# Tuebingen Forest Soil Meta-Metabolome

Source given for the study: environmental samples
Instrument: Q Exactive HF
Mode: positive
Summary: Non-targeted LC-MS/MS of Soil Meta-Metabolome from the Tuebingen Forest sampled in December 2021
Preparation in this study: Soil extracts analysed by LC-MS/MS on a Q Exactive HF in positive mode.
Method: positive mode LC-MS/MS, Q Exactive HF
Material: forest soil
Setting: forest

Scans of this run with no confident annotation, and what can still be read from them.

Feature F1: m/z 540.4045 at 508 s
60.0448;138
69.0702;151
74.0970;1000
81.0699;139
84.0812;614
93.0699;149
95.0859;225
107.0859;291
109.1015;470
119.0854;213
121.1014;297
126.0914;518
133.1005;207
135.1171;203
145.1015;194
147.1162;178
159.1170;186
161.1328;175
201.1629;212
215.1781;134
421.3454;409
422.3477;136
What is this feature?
By mass alone: 126.0914 C7H12NO+, 109.1015 C8H13+, 107.0859 C8H11+, 95.0859 C7H11+, 84.0812 C5H10N+.

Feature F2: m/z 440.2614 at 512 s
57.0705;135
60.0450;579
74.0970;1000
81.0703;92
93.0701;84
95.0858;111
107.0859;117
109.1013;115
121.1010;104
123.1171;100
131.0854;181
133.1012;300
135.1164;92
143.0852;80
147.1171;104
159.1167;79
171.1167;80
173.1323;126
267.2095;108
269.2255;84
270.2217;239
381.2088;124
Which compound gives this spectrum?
By mass alone: 109.1013 C8H13+, 107.0859 C8H11+, 95.0858 C7H11+, 93.0701 C7H9+, 81.0703 C6H9+.

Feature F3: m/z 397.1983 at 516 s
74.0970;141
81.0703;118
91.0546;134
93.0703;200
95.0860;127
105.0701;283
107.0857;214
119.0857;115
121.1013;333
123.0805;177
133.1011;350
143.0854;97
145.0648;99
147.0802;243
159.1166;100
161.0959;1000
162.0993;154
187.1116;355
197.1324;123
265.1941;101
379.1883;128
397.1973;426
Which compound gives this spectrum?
Losses from the precursor: H2O to 379.1883. Ion C22H30NaO5+, likely [M+Na]+ of C22H30O5; structure open. Estimated probability 0.81.
